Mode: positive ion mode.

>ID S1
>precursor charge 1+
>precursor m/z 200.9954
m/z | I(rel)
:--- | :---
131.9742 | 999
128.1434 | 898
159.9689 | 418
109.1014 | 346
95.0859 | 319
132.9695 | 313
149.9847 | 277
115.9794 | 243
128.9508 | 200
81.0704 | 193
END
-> Reads as inorganic or metal-containing ion. Retention time: 4.2 min.

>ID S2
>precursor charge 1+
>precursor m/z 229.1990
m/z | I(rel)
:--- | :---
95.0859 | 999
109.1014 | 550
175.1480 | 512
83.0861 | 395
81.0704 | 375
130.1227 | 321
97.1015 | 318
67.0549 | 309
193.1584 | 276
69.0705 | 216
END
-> Tentatively 13-aminotridec-8-enoic acid, NCCCCC=CCCCCCCC(=O)O or a related isomer (C13H25NO2, [M+H]+). Class: Fatty Acyls. What was isolated is the M+1 isotope of that ion. Retention time: 4.0 min.

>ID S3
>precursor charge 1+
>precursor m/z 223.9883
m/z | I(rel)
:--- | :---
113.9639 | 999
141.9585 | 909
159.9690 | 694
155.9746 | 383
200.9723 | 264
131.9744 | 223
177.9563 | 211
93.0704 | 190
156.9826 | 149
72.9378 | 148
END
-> Reads as inorganic or metal-containing ion. Retention time: 3.9 min.

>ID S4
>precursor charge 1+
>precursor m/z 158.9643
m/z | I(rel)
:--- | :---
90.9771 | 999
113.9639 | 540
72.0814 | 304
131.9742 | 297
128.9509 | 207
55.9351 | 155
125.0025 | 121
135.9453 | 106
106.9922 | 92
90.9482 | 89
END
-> Reads as inorganic or metal-containing ion. Retention time: 4.0 min.

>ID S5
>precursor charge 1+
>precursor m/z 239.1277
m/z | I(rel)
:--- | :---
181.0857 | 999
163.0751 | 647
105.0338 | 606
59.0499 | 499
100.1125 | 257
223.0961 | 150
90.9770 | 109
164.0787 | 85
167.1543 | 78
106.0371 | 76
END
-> Likely formula C13H18O4 ([M+H]+, ion C13H19O4+). Retention time: 3.9 min.
Peak assignments: 223.0961 = C12H15O4+ (loss of CH4); 181.0857 = C10H13O3+ (loss of C3H6O); 163.0751 = C10H11O2+ (loss of C3H8O2); 105.0338 = C7H5O+; 59.0499 = C3H7O+

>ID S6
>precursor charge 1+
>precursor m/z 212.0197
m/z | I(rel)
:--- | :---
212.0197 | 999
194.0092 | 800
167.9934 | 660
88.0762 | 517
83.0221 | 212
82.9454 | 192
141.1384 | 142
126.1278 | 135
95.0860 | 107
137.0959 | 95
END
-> [M+H]+ of C9H9NOS2; best candidate, uncertain: 2-(1,3-benzothiazol-2-ylsulfanyl)ethanol, OCCSc1nc2ccccc2s1. Retention time: 3.7 min.
Peak assignments: 212.0197 = precursor; 194.0092 = C9H8NS2+ (loss of H2O); 167.9934 = C7H6NS2+ (loss of C2H4O)
Chance of each structure for C9H9NOS2 [M+H]+: 2-(1,3-benzothiazol-2-ylsulfanyl)ethanol, OCCSc1nc2ccccc2s1: 0.65; none of these: 0.35

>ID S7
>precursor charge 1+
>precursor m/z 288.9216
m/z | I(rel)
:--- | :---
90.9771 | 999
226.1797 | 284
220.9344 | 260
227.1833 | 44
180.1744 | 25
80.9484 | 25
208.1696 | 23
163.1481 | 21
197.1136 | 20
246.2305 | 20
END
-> Reads as inorganic or metal-containing ion. This scan alone may not settle the call. Retention time: 3.8 min.

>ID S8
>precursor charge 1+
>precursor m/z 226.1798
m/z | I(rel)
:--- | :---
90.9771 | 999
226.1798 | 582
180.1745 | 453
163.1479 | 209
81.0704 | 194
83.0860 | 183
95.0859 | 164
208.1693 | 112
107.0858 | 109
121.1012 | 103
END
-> Ion formula probably C13H24NO2+. Retention time: 3.8 min.
Peak assignments: 226.1798 = precursor; 208.1693 = C13H22NO+ (loss of H2O); 180.1745 = C12H22N+ (loss of CH2O2); 163.1479 = C12H19+ (loss of CH5NO2); 121.1012 = C9H13+; 107.0858 = C8H11+; 95.0859 = C7H11+; 83.0860 = C6H11+; 81.0704 = C6H9+

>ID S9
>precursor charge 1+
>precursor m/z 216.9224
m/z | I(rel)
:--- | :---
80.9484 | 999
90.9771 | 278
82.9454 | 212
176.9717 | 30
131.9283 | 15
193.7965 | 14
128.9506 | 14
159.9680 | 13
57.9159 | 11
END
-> Probably not a sample metabolite as such: salt cluster ion, C2O2ClF3Na3+. Retention time: 4.2 min.

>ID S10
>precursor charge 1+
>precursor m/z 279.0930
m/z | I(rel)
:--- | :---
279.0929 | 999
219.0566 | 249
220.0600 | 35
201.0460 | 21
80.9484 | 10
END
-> Ion formula probably C18H16OP+. Retention time: 4.2 min.

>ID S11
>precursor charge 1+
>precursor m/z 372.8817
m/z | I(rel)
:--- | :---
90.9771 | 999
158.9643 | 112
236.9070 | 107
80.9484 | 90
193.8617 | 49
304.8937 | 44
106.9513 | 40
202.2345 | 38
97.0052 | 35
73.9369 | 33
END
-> Reads as inorganic or metal-containing ion. Retention time: 4.0 min.

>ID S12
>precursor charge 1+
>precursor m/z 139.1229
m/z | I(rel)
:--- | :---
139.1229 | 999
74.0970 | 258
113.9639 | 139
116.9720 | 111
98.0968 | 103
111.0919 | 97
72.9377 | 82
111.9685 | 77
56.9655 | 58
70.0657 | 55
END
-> Ion formula probably C8H15N2+. This spectrum alone may not be enough to confirm it. Retention time: 4.0 min.
Peak assignments: 139.1229 = precursor; 111.0919 = C6H11N2+ (loss of C2H4); 98.0968 = C6H12N+ (loss of C2H3N); 74.0970 = C4H12N+ (loss of C4H3N); 70.0657 = C4H8N+ (loss of C4H7N)

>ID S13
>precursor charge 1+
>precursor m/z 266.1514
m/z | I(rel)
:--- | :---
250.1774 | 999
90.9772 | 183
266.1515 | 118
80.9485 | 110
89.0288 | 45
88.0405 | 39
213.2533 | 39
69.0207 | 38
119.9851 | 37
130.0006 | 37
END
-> The ion is C13H25KNO2+. This ion alone may not settle the call. Some main peaks are unassigned, so the spectrum may be mixed. Retention time: 4.2 min.

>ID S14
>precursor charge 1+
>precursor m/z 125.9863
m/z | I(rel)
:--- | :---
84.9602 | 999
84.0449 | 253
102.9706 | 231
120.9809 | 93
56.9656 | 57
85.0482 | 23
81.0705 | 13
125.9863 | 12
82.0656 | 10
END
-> Probably not a sample metabolite as such: calcium adduct ion, CaC3H4NO2+. Retention time: 4.1 min.

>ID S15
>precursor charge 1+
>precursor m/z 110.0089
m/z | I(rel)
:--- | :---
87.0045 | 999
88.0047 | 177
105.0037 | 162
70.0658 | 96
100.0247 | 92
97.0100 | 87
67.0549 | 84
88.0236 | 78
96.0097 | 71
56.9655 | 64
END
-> Probably not a sample metabolite as such: magnesium adduct ion, MgC3H4NO2+. Retention time: 4.1 min.

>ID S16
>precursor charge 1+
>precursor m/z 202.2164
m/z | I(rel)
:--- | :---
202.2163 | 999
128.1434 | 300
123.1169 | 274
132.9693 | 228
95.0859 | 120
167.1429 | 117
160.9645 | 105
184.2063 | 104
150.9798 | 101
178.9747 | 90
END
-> Likely formula C12H27NO ([M+H]+, ion C12H28NO+). Retention time: 3.8 min.

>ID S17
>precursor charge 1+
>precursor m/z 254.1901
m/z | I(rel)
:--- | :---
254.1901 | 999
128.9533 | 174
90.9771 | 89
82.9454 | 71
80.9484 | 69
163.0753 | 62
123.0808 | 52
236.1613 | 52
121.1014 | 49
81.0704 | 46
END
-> By mass alone: 121.1014 C9H13+. Retention time: 3.8 min.

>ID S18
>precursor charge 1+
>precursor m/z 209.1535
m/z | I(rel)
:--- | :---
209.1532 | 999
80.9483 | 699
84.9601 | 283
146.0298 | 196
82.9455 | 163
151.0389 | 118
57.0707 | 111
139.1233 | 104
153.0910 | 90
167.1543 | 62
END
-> The ion is C13H21O2+. This scan alone may not settle the call. Some main peaks are unassigned, so the spectrum may be mixed. Retention time: 3.7 min.

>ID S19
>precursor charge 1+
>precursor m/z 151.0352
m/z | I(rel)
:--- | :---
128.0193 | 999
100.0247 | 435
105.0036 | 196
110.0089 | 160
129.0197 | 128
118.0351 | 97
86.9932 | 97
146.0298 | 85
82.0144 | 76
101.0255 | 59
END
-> Probably not a sample metabolite as such: magnesium adduct ion, MgC5H7N2O2+. Retention time: 3.9 min.

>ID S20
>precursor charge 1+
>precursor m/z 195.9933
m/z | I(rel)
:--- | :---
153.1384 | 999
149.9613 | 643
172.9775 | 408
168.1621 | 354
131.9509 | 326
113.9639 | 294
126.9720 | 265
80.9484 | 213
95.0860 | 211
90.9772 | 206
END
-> Reads as inorganic or metal-containing ion. Retention time: 4.1 min.

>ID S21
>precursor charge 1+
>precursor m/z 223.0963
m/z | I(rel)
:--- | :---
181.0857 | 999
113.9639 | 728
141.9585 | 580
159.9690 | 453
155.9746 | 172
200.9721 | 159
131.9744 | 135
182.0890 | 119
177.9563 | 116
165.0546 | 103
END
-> Likely formula C12H14O4 ([M+H]+, ion C12H15O4+). Some main peaks are unassigned, so the spectrum may be mixed. Retention time: 3.9 min.

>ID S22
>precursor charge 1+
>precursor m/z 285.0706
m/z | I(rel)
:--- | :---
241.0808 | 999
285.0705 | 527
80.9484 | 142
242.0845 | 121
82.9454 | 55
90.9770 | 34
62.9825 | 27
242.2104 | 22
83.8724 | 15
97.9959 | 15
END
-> Reads as inorganic or metal-containing ion. This scan alone may not settle the call. Retention time: 3.9 min.

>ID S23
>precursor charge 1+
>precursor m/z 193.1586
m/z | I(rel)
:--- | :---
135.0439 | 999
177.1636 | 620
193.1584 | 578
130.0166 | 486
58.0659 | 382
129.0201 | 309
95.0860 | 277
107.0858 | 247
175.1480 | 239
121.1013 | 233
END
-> The ion is C13H21O+. Possibly formed in the source. Retention time: 4.0 min.

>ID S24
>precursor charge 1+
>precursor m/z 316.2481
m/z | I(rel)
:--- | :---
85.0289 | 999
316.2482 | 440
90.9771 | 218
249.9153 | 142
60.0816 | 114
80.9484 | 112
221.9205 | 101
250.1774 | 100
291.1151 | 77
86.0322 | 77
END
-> The ion is C17H34NO4+. This scan alone may not settle the call. Retention time: 4.1 min.
Peak assignments: 316.2482 = precursor; 85.0289 = C4H5O2+; 60.0816 = C3H10N+

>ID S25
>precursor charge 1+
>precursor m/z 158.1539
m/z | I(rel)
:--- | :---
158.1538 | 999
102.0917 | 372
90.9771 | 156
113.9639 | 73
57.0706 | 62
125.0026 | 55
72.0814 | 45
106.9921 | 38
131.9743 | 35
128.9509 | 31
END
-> Likely formula C9H19NO ([M+H]+, ion C9H20NO+). Retention time: 4.1 min.
Peak assignments: 158.1538 = precursor; 102.0917 = C5H12NO+ (loss of C4H8); 72.0814 = C4H10N+ (loss of C5H10O); 57.0706 = C4H9+
Chance of each structure for C9H19NO [M+H]+: N-(2-methylpropyl)pentanamide, CCCCC(=O)NCC(C)C: 0.11; 3-methyl-N-(2-methylpropyl)butanamide, CC(C)CNC(=O)CC(C)C: 0.08; N,N-dibutylformamide, CCCCN(C=O)CCCC: 0.04; none of these: 0.77

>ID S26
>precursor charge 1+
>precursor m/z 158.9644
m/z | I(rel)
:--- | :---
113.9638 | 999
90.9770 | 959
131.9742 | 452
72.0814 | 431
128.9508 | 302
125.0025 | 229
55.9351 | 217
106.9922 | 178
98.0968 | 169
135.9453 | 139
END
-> Reads as inorganic or metal-containing ion. Retention time: 3.6 min.

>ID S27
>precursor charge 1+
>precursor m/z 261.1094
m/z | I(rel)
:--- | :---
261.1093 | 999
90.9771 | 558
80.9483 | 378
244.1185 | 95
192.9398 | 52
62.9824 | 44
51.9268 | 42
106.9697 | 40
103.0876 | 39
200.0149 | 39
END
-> The ion is C13H18NaO4+. This ion alone may not settle the call. Retention time: 3.7 min.

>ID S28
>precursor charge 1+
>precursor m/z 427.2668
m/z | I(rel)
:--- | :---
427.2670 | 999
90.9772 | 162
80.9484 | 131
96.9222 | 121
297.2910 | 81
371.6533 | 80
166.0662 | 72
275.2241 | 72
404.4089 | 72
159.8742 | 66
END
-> The ion is C21H40NaO7+. This ion alone may not settle the call. Retention time: 4.1 min.

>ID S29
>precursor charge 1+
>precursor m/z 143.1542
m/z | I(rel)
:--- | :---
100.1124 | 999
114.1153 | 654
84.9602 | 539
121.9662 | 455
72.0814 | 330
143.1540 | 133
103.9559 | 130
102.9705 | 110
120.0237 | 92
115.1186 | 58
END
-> Likely formula C8H18N2 ([M+H]+, ion C8H19N2+). Retention time: 3.9 min.
Peak assignments: 143.1540 = precursor; 100.1124 = C6H14N+ (loss of C2H5N); 72.0814 = C4H10N+ (loss of C4H9N)

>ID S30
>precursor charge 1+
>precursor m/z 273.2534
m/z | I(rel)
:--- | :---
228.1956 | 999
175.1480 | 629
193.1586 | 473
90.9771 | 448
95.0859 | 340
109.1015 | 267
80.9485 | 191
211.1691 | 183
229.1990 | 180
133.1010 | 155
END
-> Ranked ion formulas (unconfirmed): C15H33N2O2+ 0.20. Mass differences fit C2H7N to 228.1956. Retention time: 4.1 min.

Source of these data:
Organism or sample type: Homo sapiens
Mass spectrometer: Q Exactive
Sample: material: blood plasma
Data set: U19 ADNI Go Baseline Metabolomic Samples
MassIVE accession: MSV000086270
